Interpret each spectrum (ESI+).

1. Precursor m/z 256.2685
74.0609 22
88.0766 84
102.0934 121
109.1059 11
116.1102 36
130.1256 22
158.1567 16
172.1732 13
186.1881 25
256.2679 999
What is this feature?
Low-mass fragments fit 102.0934 C5H12NO+. Formula: undetermined. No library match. Elutes at 7.8 min.

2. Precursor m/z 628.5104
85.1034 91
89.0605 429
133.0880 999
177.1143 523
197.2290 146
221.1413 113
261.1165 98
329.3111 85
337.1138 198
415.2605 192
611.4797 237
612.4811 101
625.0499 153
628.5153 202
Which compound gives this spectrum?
Losses from the precursor: NH3 to 611.4797. Low-mass fragments fit 89.0605 C4H9O2+. Commonly read as 89.0605 (polyethylene glycol unit), though other structures fit. Formula: undetermined. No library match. Elutes at 7.8 min.

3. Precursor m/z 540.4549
71.0865 95 C5H11+
85.1034 130
89.0623 700
117.0922 143 C6H13O2+
133.0881 999
175.1344 98 C9H19O3+
177.1158 292
221.1419 77
239.1537 77
283.1786 77
327.2048 179 C14H31O8+
429.2874 84
523.4276 189 C28H59O8+
537.3917 94
Identity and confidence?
Tentative composition C28H62NO8+. A better scan would help confirm this. Elutes at 7.9 min.

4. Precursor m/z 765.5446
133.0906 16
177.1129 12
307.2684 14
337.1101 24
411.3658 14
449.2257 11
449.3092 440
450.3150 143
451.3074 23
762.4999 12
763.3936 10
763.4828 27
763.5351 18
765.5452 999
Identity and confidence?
Tentative composition C42H79NaO8P+. This ion alone may not settle the call. Elutes at 8.0 min.

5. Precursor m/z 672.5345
85.1040 149
89.0618 999 C4H9O2+
133.0882 938
177.1133 371 C8H17O4+
184.0731 136
197.2310 185
265.1737 149
329.3094 150
337.1129 196
365.1406 208
655.5239 161
669.4489 498
670.4439 234
672.5298 236 precursor
Which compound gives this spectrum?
Tentative composition C34H74NO11+. A better scan would help confirm this. Elutes at 8.1 min.

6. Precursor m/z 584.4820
85.1037 147
89.0614 632 C4H9O2+
133.0875 999 C6H13O3+
141.1664 87
177.1152 485
197.2287 139 C14H29+
221.1408 189 C10H21O5+
267.1610 84 C15H23O4+
285.2822 94 C18H37O2+
329.3120 85
371.2370 128
395.2102 179
567.4565 216
584.4778 113 precursor
Which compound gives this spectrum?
Tentative composition C30H66NO9+. A better scan would help confirm this. Elutes at 8.1 min.

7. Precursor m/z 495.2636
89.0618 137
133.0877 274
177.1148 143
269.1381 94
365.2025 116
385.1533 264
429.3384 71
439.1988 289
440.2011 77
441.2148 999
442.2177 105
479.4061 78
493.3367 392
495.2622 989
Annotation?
Tentative composition C30H40O4P+. A better scan would help confirm this. Elutes at 8.1 min.

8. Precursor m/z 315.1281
105.0349 421 C7H5O+
149.0620 999 C9H9O2+
150.0648 111
Annotation?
Likely Diethylene glycol dibenzoate, O=C(OCCOCCOC(=O)c1ccccc1)c1ccccc1 or a close isomer (C18H18O5, [M+H]+). Elutes at 8.1 min.
Ranked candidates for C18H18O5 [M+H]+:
- 45% Diethylene glycol dibenzoate, O=C(OCCOCCOC(=O)c1ccccc1)c1ccccc1
- 55% none of these

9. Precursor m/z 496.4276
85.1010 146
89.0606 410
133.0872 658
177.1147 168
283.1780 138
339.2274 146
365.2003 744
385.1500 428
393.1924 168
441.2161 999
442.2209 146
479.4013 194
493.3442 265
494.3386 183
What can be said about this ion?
Tentative composition C26H58NO7+. A better scan would help confirm this. Much of the strong signal is not assigned to this ion. Elutes at 8.1 min.

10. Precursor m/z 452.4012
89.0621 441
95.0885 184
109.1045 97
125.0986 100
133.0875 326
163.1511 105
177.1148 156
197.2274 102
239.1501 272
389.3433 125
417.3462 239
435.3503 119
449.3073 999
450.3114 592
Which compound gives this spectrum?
Tentative composition C24H54NO6+. A better scan would help confirm this. Much of the strong signal is not assigned to this ion. Elutes at 8.1 min.

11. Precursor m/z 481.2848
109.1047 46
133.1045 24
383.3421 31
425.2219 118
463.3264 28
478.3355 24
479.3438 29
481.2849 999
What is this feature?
Tentative composition C32H37N2O2+. A better scan would help confirm this. Elutes at 8.2 min.

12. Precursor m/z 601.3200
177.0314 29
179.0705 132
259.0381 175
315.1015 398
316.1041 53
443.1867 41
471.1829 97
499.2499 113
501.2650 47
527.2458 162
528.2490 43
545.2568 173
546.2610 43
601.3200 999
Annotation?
Tentative composition C28H51NaO10P+. A better scan would help confirm this. Elutes at 8.3 min.

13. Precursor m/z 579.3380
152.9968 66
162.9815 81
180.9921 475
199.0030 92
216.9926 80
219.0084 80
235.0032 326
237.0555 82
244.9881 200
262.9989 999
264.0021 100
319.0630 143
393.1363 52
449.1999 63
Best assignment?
Tentative composition C28H52O10P+. A better scan would help confirm this. Elutes at 8.3 min.

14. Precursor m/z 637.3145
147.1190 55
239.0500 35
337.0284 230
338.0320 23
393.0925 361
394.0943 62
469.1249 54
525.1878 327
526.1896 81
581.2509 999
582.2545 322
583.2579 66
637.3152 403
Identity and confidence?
Losses from the precursor: C4H8 to 581.2509. Tentative formulas, best first: C29H49O15+, score 0.11. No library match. Elutes at 8.3 min.

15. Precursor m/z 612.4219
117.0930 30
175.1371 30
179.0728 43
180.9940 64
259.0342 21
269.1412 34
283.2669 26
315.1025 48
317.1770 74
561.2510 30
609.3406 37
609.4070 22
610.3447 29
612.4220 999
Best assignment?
Low-mass fragments fit 117.0930 C6H13O2+. Formula: undetermined. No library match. Elutes at 8.4 min.

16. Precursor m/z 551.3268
133.0908 15
421.1903 11 C25H26FN2O3+
449.2590 91
450.2593 27 C32H33FN+
451.2713 53 C31H35N2O+
452.2738 14
477.2541 101 C29H34FN2O3+
478.2567 30
495.2619 48 C29H36FN2O4+
548.3636 12
548.9210 11
549.3129 50
549.3856 17
551.3268 999 precursor
Best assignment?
Likely formula C33H43FN2O4 ([M+H]+, ion C33H44FN2O4+). A better scan would help confirm this. Elutes at 8.4 min.
Ranked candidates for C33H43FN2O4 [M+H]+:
- 27% Cc1nc2c(cc(C3CCC(C)(C)CC3)n2C)c(-c2cc(F)c3c(c2C)CCCO3)c1C(OC(C)(C)C)C(=O)O
- 73% none of these

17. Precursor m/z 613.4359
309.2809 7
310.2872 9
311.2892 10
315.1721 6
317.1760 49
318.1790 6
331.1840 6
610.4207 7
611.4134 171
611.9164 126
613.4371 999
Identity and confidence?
Tentative composition C32H62NaO9+. This ion alone may not settle the call. Elutes at 8.5 min.

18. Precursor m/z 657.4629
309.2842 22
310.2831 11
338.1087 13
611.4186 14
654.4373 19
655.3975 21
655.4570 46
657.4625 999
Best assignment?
Tentative composition C34H66NaO10+. A better scan would help confirm this. Elutes at 8.5 min.

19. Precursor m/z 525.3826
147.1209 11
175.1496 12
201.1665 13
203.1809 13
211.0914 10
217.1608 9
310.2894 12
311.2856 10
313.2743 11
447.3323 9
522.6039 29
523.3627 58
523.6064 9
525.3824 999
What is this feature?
Tentative composition C28H54NaO7+. A better scan would help confirm this. Elutes at 8.6 min.

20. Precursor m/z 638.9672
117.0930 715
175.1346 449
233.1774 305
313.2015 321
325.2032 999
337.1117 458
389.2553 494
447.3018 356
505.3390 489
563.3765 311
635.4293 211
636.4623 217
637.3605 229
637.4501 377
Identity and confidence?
Low-mass fragments fit 117.0930 C6H13O2+. Formula: undetermined. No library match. Elutes at 8.6 min.

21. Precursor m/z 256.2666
70.0689 125
83.0845 111 C6H11+
84.0822 261 C5H10N+
97.1021 54 C7H13+
238.2556 178 C16H32N+
256.2672 999 precursor
Identity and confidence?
Tentative composition C16H34NO+. A better scan would help confirm this. Elutes at 8.7 min.

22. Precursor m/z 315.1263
105.0343 351 C7H5O+
116.9741 33
149.0614 999 C9H9O2+
150.0644 110
Identity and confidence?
Likely Diethylene glycol dibenzoate, O=C(OCCOCCOC(=O)c1ccccc1)c1ccccc1 or a close isomer (C18H18O5, [M+H]+). Elutes at 8.8 min.
Ranked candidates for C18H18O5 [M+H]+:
- 45% Diethylene glycol dibenzoate, O=C(OCCOCCOC(=O)c1ccccc1)c1ccccc1
- 55% none of these

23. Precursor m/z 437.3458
95.0863 41 C7H11+
123.1186 42 C9H15+
135.1189 58 C10H15+
137.1329 44 C10H17+
149.0986 52
149.1335 46 C11H17+
177.1650 39 C13H21+
189.1619 51
191.1815 51 C14H23+
233.1927 44 C16H25O+
235.1736 50
287.2398 127 C20H31O+
423.3642 47
437.3468 999 precursor
Identity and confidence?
Composition C30H45O2+; not identified further. A better scan would help confirm this. Elutes at 8.9 min.
Ranked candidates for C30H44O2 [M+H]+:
- 5% CC1CCC2(C)CCC3(C)C(=CC(=O)C4C5(C)C=CC(=O)C(C)(C)C5CCC43C)C2C1C (in silico)
- 5% CC1(C)CCC2(C)CCC3(C)C(=CC(=O)C4C5(C)C=CC(=O)C(C)(C)C5CCC43C)C2C1 (in silico)
- 90% none of these

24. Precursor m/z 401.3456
95.0859 138 C7H11+
109.1009 93 C8H13+
121.1040 69
133.1038 95
147.1202 79
159.1188 151 C12H15+
163.1142 64 C11H15O+
175.1138 180 C12H15O+
291.2695 154 C20H35O+
365.3256 191 C27H41+
383.3362 300 C27H43O+
384.3410 89
399.3128 285
401.3463 999 precursor
What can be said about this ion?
Tentative composition C27H45O2+. Elutes at 8.9 min.
Ranked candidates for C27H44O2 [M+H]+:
- 10% alfacalcidol, C=C1C(=CC=C2CCCC3(C)C2CCC3C(C)CCCC(C)C)CC(O)CC1O
- 10% 7-Oxocholesterol, CC(C)CCCC(C)C1CCC2C3C(=O)C=C4CC(O)CCC4(C)C3CCC12C
- 80% none of these

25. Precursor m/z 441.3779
95.0870 34 C7H11+
107.0864 28 C8H11+
121.1023 40 C9H13+
135.1178 52 C10H15+
149.0975 52 C10H13O+
177.1656 34 C13H21+
189.1669 40
191.1808 30 C14H23+
233.1928 59 C16H25O+
235.1719 45 C15H23O2+
287.2406 119 C20H31O+
423.3679 38 C30H47O+
438.5072 43
441.3775 999 precursor
Which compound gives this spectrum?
[M+H]+ of C30H48O2, probably 11-oxo-alpha-amyrin, CC1CCC2(C)CCC3(C)C(=CC(=O)C4C5(C)CCC(O)C(C)(C)C5CCC43C)C2C1C. Elutes at 9.0 min.
Ranked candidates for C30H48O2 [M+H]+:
- 72% 11-oxo-alpha-amyrin, CC1CCC2(C)CCC3(C)C(=CC(=O)C4C5(C)CCC(O)C(C)(C)C5CCC43C)C2C1C
- 16% 11-oxo-beta-amyrin, CC1(C)CCC2(C)CCC3(C)C(=CC(=O)C4C5(C)CCC(O)C(C)(C)C5CCC43C)C2C1
- 12% none of these

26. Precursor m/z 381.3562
95.0880 411
105.0708 303 C8H9+
109.1020 312 C8H13+
119.0868 254 C9H11+
131.0869 350 C10H11+
133.1018 507 C10H13+
145.1025 999 C11H13+
147.1187 549 C11H15+
157.1027 268 C12H13+
159.1193 930
161.1326 296 C12H17+
173.1338 422 C13H17+
199.1523 292
381.3568 689 precursor
Which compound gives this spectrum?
Likely formula C28H48O2 ([M+H-2H2O]+, ion C28H45+). Elutes at 9.0 min.

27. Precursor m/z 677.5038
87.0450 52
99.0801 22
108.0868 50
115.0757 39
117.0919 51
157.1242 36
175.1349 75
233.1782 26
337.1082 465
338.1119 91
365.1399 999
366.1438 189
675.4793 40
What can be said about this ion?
Tentative composition C37H70N2NaO7+. A better scan would help confirm this. Elutes at 9.0 min.

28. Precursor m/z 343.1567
77.0406 53 C6H5+
95.0488 50 C6H7O+
105.0132 71
105.0343 999 C7H5O+
106.0402 68
163.0774 837 C10H11O2+
164.0789 138
341.2694 60
Annotation?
[M+H]+ of C20H22O5; best candidate, uncertain: Di(propylene glycol) dibenzoate, CC(COCC(C)OC(=O)c1ccccc1)OC(=O)c1ccccc1. Elutes at 9.1 min.
Ranked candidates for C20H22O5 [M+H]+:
- 60% Di(propylene glycol) dibenzoate, CC(COCC(C)OC(=O)c1ccccc1)OC(=O)c1ccccc1
- 11% 2-(2-benzoyloxypropoxy)propyl benzoate, CC(COC(=O)c1ccccc1)OCC(C)OC(=O)c1ccccc1
- 10% 3-(3-benzoyloxypropoxy)propyl benzoate, O=C(OCCCOCCCOC(=O)c1ccccc1)c1ccccc1
- 9% 2-(1-benzoyloxypropan-2-yloxy)propyl benzoate, CC(COC(=O)c1ccccc1)OC(C)COC(=O)c1ccccc1
- 10% none of these

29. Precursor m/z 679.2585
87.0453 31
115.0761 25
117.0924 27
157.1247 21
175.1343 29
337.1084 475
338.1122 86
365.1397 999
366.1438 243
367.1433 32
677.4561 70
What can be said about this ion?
Tentative formulas, best first: C33H43O15+, score 0.32; C31H44NaO15+, score 0.12. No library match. Elutes at 9.1 min.

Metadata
Species: Homo sapiens
MS platform: maXis
Preparation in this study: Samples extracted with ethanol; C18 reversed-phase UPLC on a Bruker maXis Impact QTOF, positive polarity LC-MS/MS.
Material: oral cavity swab
Clinical group: healthy late preterm infant
Method: C18 RP-UPLC maXis Impact positive mode
Keywords: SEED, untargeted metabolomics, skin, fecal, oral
